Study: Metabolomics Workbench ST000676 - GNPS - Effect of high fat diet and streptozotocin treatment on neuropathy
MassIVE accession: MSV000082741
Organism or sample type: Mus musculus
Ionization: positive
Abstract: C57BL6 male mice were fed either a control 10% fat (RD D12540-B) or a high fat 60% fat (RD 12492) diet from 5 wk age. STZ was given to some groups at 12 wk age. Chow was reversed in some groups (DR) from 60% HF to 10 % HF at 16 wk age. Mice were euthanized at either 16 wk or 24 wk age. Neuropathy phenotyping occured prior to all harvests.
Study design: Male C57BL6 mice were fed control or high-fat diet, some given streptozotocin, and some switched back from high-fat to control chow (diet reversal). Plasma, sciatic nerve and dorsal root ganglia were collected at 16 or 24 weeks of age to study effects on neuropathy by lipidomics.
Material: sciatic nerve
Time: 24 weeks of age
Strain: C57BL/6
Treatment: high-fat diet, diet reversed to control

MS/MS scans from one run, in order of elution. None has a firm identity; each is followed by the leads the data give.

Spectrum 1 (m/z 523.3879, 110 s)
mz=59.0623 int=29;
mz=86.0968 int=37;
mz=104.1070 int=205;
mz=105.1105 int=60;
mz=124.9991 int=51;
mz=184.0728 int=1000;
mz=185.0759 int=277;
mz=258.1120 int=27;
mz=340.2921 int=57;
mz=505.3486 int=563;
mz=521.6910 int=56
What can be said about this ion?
Tentative composition C26H56N2O6P+. Another ion of the same compound would help confirm this.
Peak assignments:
  104.1070 C5H14NO+
  124.9991 C2H6O4P+
  184.0728 C5H15NO4P+

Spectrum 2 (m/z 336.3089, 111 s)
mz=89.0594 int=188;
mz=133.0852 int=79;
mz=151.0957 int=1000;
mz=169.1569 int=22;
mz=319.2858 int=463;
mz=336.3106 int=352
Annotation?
Likely Triethylene Glycol Monododecyl Ether, CCCCCCCCCCCCOCCOCCOCCO or a close isomer (C18H38O4, [M+NH4]+). Likely class: Organooxygen compounds.
Peak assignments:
  151.0957 C6H15O4+
  336.3106 C18H42NO4+ (precursor)
Candidates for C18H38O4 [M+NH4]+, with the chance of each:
  Triethylene Glycol Monododecyl Ether, CCCCCCCCCCCCOCCOCCOCCO: 80%
  2-[2-[2-(10-methylundecoxy)ethoxy]ethoxy]ethanol, CC(C)CCCCCCCCCOCCOCCOCCO: 3%
  not listed: 17%

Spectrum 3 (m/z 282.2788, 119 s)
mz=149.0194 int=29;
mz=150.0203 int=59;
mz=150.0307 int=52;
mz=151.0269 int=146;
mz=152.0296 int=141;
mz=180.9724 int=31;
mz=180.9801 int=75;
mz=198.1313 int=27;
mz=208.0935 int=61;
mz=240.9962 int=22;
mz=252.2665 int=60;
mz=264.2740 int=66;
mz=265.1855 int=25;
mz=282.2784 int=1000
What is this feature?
Tentative composition C18H36NO+.
